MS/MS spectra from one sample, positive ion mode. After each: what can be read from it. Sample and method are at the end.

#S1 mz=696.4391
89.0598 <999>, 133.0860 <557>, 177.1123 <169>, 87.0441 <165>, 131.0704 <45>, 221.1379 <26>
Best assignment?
Tentatively HO-PEG15-OH, OCCOCCOCCOCCOCCOCCOCCOCCOCCOCCOCCOCCOCCOCCOCCO (C30H62O16, [M+NH4]+). Estimated probability 0.57. Elutes at 1.4 min.
Chance of each structure for C30H62O16 [M+NH4]+: 0.57 HO-PEG15-OH, OCCOCCOCCOCCOCCOCCOCCOCCOCCOCCOCCOCCOCCOCCOCCO; 0.43 something else
Assigned peaks: 87.0441 C4H7O2+; 89.0598 C4H9O2+; 131.0704 C6H11O3+; 177.1123 C8H17O4+

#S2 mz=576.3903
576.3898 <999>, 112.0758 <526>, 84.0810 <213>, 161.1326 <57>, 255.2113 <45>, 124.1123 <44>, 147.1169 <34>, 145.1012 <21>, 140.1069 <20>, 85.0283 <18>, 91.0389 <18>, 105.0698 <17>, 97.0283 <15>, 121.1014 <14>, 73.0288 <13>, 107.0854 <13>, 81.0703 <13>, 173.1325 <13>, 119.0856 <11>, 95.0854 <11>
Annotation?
Ion formula probably C33H54NO7+. Estimated probability 0.76. Elutes at 1.4 min.
Assigned peaks: 84.0810 C5H10N+; 112.0758 C6H10NO+; 124.1123 C8H14N+; 145.1012 C11H13+; 147.1169 C11H15+; 161.1326 C12H17+; 255.2113 C19H27+; 576.3898 precursor

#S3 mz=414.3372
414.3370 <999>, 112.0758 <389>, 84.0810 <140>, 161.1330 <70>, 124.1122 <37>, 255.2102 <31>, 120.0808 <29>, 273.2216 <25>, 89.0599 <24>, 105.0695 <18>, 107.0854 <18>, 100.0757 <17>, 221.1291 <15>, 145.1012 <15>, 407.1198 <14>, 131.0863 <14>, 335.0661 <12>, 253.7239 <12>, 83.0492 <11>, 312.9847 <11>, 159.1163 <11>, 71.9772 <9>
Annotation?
Likely formula C27H43NO2 ([M+H]+, ion C27H44NO2+). Estimated probability 0.78. Elutes at 1.4 min.
Chance of each structure for C27H43NO2 [M+H]+: 0.11 CC1C=CC2(NC1)OC1CC3C4CCC5CC(O)CCC5(C)C4CCC3(C)C1C2C (in silico); 0.06 CC1CNC2=C(C1)OC1CC3C4CCC5CC(O)CCC5(C)C4CCC3(C)C1C2C; 0.05 CC1CN=C(C(C)C2CCC3C4CCC5CC(O)CCC5(C)C4CCC23C)C(=O)C1; 0.78 something else
Assigned peaks: 84.0810 C5H10N+; 100.0757 C5H10NO+; 105.0695 C8H9+; 107.0854 C8H11+; 112.0758 C6H10NO+; 120.0808 C8H10N+; 124.1122 C8H14N+; 161.1330 C12H17+; 255.2102 C19H27+ loss of C8H17NO2; 273.2216 C19H29O+ loss of C8H15NO; 414.3370 precursor

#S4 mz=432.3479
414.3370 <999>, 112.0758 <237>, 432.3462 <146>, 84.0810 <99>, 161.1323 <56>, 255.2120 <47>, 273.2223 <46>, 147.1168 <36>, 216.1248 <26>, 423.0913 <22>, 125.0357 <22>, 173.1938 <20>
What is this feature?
Tentatively CC1CNC2C(C)C3C(CC4C5CCC6CC(O)CCC6(C)C5CCC43C)OC2(O)C1 or a related isomer (C27H45NO3, [M+H]+). Estimated probability 0.51. Elutes at 1.4 min.
Chance of each structure for C27H45NO3 [M+H]+: 0.18 CC1CNC2C(C)C3C(CC4C5CCC6CC(O)CCC6(C)C5CCC43C)OC2(O)C1; 0.06 CC1CNC2(CC1O)OC1CC3C4CCC5CC(O)CCC5(C)C4CCC3(C)C1C2C; 0.03 Peimine, CC1CCC2N(C1)CC1C3CC4C(CC(O)C5CC(O)CCC54C)C3CCC1C2(C)O; 0.73 something else
Assigned peaks: 84.0810 C5H10N+; 112.0758 C6H10NO+; 161.1323 C12H17+; 273.2223 C19H29O+ loss of C8H17NO2; 414.3370 C27H44NO2+ loss of H2O; 432.3462 precursor

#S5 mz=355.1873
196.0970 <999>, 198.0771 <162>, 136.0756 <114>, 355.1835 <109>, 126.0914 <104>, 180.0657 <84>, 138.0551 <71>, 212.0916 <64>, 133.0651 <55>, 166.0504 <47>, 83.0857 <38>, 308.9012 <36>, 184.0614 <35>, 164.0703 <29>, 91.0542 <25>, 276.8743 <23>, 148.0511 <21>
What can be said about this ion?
Candidate ion formulas, none certain: C17H27N2O6+ (76% of fragment height). Low-mass fragments fit 138.0551 C7H8NO2+, 136.0756 C8H10NO+, 126.0914 C7H12NO+. Elutes at 1.4 min.

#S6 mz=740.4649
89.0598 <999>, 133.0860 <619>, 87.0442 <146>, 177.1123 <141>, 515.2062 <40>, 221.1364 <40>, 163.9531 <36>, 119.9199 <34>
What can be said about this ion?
Tentatively HO-PEG16-OH, OCCOCCOCCOCCOCCOCCOCCOCCOCCOCCOCCOCCOCCOCCOCCOCCO (C32H66O17, [M+NH4]+). Class: Organooxygen compounds. Estimated probability 0.65. Elutes at 1.5 min.
Chance of each structure for C32H66O17 [M+NH4]+: 0.65 HO-PEG16-OH, OCCOCCOCCOCCOCCOCCOCCOCCOCCOCCOCCOCCOCCOCCOCCOCCO; 0.35 something else
Assigned peaks: 87.0442 C4H7O2+; 89.0598 C4H9O2+; 177.1123 C8H17O4+

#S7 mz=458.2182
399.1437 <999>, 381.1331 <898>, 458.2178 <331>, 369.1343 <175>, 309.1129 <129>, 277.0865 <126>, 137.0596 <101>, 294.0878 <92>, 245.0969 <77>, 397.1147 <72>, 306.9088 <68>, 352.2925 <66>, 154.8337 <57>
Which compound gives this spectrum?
Likely formula C25H32NO7 ([M]+, ion C25H32NO7+). Estimated probability 0.73. Elutes at 1.5 min.
Chance of each structure for C25H32NO7 [M]+: 0.11 COc1cc(C2Oc3c(OC)cc(C=CC(=O)OCC[N+](C)(C)C)cc3C2CO)ccc1O (in silico); 0.89 something else
Assigned peaks: 137.0596 C8H9O2+; 245.0969 C18H13O+; 309.1129 C19H17O4+ loss of C6H15NO3; 369.1343 C21H21O6+ loss of C4H11NO; 381.1331 C22H21O6+ loss of C3H11NO; 399.1437 C22H23O7+ loss of C3H9N; 458.2178 precursor

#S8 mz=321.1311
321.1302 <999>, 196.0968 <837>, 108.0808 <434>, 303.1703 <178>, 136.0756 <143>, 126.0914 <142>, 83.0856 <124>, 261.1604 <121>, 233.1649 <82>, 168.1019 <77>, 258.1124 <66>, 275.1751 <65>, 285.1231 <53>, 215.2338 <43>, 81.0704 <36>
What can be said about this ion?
Low-mass fragments fit 136.0756 C8H10NO+, 126.0914 C7H12NO+, 108.0808 C7H10N+, 83.0856 C6H11+. Commonly read as 136.0756 (tyrosine immonium), though other structures fit. Elutes at 1.5 min.

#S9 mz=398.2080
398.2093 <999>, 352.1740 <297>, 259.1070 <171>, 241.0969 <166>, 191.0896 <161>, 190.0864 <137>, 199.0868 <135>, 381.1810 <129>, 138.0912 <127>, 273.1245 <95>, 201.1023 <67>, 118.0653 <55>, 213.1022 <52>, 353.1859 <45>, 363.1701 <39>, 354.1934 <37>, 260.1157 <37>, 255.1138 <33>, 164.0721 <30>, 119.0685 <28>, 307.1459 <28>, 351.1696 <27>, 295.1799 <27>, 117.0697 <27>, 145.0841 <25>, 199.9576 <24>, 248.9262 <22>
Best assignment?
Likely formula C22H27N3O4 ([M+H]+, ion C22H28N3O4+). Estimated probability 0.81. Elutes at 1.6 min.
Assigned peaks: 117.0697 C9H9+; 118.0653 C8H8N+; 138.0912 C8H12NO+; 190.0864 C11H12NO2+; 199.0868 C12H11N2O+ loss of C10H17NO3; 201.1023 C12H13N2O+ loss of C10H15NO3; 213.1022 C13H13N2O+ loss of C9H15NO3; 241.0969 C14H13N2O2+ loss of C8H15NO2; 255.1138 C15H15N2O2+ loss of C7H13NO2; 259.1070 C14H15N2O3+ loss of C8H13NO; 260.1157 C14H16N2O3+•; 273.1245 C15H17N2O3+ loss of C7H11NO; 295.1799 C19H23N2O+ loss of C3H5NO3; 351.1696 C21H23N2O3+ loss of CH5NO; 353.1859 C21H25N2O3+ loss of CH3NO; 354.1934 C21H26N2O3+•; 363.1701 C22H23N2O3+ loss of H2O + NH3; 381.1810 C22H25N2O4+ loss of NH3; 398.2093 precursor

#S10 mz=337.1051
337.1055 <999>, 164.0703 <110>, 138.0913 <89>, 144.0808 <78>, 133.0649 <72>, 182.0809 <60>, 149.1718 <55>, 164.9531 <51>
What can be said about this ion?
Ion formula C18H18NaO5+; adduct and structure open. This ion alone may not settle the call. Elutes at 1.6 min.

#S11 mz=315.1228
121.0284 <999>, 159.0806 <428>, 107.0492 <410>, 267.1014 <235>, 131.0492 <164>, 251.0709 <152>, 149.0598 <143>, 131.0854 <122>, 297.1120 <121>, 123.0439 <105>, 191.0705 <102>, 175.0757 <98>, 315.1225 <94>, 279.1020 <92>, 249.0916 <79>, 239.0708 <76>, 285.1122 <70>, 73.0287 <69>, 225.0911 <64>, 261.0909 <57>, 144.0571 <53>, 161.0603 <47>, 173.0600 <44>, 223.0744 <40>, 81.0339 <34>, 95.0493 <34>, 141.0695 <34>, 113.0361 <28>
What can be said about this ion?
Tentatively O=C(c1ccc(O)cc1)C1COC(c2ccc(O)cc2)C1CO or a related isomer (C18H18O5, [M+H]+). Estimated probability 0.50. Elutes at 1.6 min.
Chance of each structure for C18H18O5 [M+H]+: 0.47 O=C(c1ccc(O)cc1)C1COC(c2ccc(O)cc2)C1CO; 0.53 something else
Assigned peaks: 73.0287 C3H5O2+; 107.0492 C7H7O+; 121.0284 C7H5O2+ loss of C11H14O3; 123.0439 C7H7O2+ loss of C11H12O3; 131.0492 C9H7O+ loss of C9H12O4; 131.0854 C10H11+ loss of C8H8O5; 149.0598 C9H9O2+ loss of C9H10O3; 159.0806 C11H11O+ loss of C7H8O4; 161.0603 C10H9O2+ loss of C8H10O3; 173.0600 C11H9O2+ loss of C7H10O3; 175.0757 C11H11O2+ loss of C7H8O3; 191.0705 C11H11O3+ loss of C7H8O2; 225.0911 C15H13O2+ loss of C3H6O3; 239.0708 C15H11O3+ loss of C3H8O2; 249.0916 C17H13O2+ loss of CH6O3; 251.0709 C16H11O3+ loss of C2H8O2; 261.0909 C18H13O2+ loss of 3 H2O; 267.1014 C17H15O3+ loss of CH4O2; 279.1020 C18H15O3+ loss of 2 H2O; 285.1122 C17H17O4+ loss of CH2O; 297.1120 C18H17O4+ loss of H2O; 315.1225 precursor

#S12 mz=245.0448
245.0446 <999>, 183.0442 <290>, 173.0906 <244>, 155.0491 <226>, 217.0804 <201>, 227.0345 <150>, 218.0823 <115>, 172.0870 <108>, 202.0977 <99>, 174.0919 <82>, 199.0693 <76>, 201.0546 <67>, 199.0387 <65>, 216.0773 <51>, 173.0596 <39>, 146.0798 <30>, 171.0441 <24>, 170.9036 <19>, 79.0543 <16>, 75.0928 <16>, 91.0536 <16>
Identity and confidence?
Ion formula C13H9O5+; adduct and structure open. This scan alone may not settle the call. Elutes at 1.6 min.

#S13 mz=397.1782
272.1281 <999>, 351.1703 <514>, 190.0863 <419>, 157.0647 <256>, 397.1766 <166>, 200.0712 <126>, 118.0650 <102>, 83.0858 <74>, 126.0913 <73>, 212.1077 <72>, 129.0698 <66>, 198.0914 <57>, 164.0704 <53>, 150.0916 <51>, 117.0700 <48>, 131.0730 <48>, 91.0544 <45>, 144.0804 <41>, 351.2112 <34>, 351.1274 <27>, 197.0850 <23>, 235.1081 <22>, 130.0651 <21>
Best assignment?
[M+H]+ of C22H24N2O5; probably Benazeprilat, O=C(O)CN1C(=O)C(NC(CCc2ccccc2)C(=O)O)CCc2ccccc21 or a near isomer. Estimated probability 0.81. Elutes at 1.6 min.
Chance of each structure for C22H24N2O5 [M+H]+: 0.81 Benazeprilat, O=C(O)CN1C(=O)C(NC(CCc2ccccc2)C(=O)O)CCc2ccccc21; 0.06 CC1(NC(CCc2ccccc2)C(=O)O)Cc2ccccc2N(CC(=O)O)C1=O; 0.04 CC(C(=O)O)N1C(=O)C(NC(CCc2ccccc2)C(=O)O)Cc2ccccc21; 0.09 something else
Assigned peaks: 83.0858 C6H11+; 91.0544 C7H7+; 117.0700 C9H9+; 118.0650 C8H8N+; 126.0913 C7H12NO+; 129.0698 C10H9+; 144.0804 C10H10N+; 150.0916 C9H12NO+; 157.0647 C11H9O+; 164.0704 C9H10NO2+; 190.0863 C11H12NO2+; 198.0914 C13H12NO+ loss of C9H13NO4; 200.0712 C12H10NO2+ loss of C10H15NO3; 212.1077 C14H14NO+ loss of C8H11NO4; 272.1281 C16H18NO3+ loss of C6H7NO2; 351.1703 C21H23N2O3+ loss of CH2O2; 397.1766 precursor

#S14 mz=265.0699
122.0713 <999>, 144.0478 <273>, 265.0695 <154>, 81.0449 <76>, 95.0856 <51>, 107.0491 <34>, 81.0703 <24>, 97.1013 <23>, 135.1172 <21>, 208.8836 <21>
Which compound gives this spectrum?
[M+Na]+ of C12H10N4O2, probably lumichrome, Cc1cc2nc3[nH]c(=O)[nH]c(=O)c3nc2cc1C. This ion alone may not settle the call. Estimated probability 0.88. Elutes at 1.6 min.
Assigned peaks: 81.0449 C4H5N2+ loss of C8H5N2NaO2; 122.0713 C6H8N3+ loss of C6H2NNaO2; 265.0695 precursor

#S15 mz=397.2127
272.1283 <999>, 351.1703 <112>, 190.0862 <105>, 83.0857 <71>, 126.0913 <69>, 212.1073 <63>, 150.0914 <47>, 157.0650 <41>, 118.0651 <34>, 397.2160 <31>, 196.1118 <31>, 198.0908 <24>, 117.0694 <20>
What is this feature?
Ion formula probably C23H29N2O4+. Estimated probability 0.67. Elutes at 1.6 min.
Assigned peaks: 83.0857 C6H11+; 126.0913 C7H12NO+; 150.0914 C9H12NO+; 157.0650 C11H9O+; 190.0862 C11H12NO2+; 212.1073 C14H14NO+ loss of C9H15NO3; 272.1283 C16H18NO3+ loss of C7H11NO; 351.1703 C21H23N2O3+ loss of C2H6O; 397.2160 precursor

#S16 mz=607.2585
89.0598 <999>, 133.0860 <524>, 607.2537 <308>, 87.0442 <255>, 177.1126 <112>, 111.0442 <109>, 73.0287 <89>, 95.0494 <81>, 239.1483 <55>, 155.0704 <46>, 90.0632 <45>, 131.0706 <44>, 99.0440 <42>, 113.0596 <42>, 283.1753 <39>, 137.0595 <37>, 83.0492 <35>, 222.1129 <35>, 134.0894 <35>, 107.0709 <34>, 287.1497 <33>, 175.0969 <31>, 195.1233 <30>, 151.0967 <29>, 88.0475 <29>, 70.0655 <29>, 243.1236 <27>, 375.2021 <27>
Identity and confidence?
Candidate ion formulas, none certain: C27H43O15+ (87% of fragment height); C25H44NaO15+ (87% of fragment height). Low-mass fragments fit 111.0442 C6H7O2+, 95.0494 C6H7O+, 89.0598 C4H9O2+, 87.0442 C4H7O2+, 73.0287 C3H5O2+. Commonly read as 89.0598 (polyethylene glycol unit), though other structures fit. Elutes at 1.7 min.

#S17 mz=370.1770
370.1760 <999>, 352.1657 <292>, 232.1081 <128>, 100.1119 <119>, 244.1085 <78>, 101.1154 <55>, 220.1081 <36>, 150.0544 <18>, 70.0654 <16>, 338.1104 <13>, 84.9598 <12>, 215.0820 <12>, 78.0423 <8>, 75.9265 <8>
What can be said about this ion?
Likely formula C20H23N3O4 ([M+H]+, ion C20H24N3O4+). Estimated probability 0.85. Elutes at 1.7 min.
Assigned peaks: 70.0654 C4H8N+; 100.1119 C6H14N+; 150.0544 C8H8NO2+; 215.0820 C12H11N2O2+ loss of C8H13NO2; 220.1081 C11H14N3O2+ loss of C9H10O2; 232.1081 C12H14N3O2+ loss of C8H10O2; 244.1085 C13H14N3O2+ loss of C7H10O2; 352.1657 C20H22N3O3+ loss of H2O; 370.1760 precursor

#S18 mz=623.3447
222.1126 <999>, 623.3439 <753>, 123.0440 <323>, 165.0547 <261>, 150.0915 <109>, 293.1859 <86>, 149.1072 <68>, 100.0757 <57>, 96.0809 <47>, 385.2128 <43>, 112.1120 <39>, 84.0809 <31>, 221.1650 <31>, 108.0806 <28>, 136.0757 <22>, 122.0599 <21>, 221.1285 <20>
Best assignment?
Candidate ion formulas, none certain: C34H47N4O7+ (100% of fragment height). Low-mass fragments fit 150.0915 C9H12NO+, 149.1072 C9H13N2+, 123.0440 C7H7O2+, 100.0757 C5H10NO+. Elutes at 1.8 min.

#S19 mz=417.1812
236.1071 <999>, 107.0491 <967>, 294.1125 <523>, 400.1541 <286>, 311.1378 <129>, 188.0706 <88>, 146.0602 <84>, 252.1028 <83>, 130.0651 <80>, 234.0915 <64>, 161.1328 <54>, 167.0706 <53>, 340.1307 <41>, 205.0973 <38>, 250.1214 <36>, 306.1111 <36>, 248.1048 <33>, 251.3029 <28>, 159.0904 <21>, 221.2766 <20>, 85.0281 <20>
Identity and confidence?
Likely formula C25H24N2O4 ([M+H]+, ion C25H25N2O4+). Estimated probability 0.82. Elutes at 1.8 min.
Assigned peaks: 107.0491 C7H7O+; 130.0651 C9H8N+; 146.0602 C9H8NO+; 161.1328 C12H17+; 167.0706 C9H11O3+; 188.0706 C11H10NO2+; 234.0915 C16H12NO+ loss of C9H13NO3; 236.1071 C16H14NO+ loss of C9H11NO3; 252.1028 C16H14NO2+ loss of C9H11NO2; 294.1125 C18H16NO3+ loss of C7H9NO; 400.1541 C25H22NO4+ loss of NH3

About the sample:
The study covers: Homo sapiens, Solanum lycopersicum
Mass spectrometer: Q Exactive
Preparation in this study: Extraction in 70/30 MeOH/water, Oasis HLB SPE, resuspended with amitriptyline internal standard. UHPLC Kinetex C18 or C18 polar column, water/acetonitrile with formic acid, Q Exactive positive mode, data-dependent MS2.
Extract: 70/30 methanol/water, SPE
Group: mixture percent fecal 1_fecal 2_tomato_serum: 40_20_20_20
Material: mixture of extracts
Method: C18-RTshift chromatography, positive mode, Q Exactive
Title: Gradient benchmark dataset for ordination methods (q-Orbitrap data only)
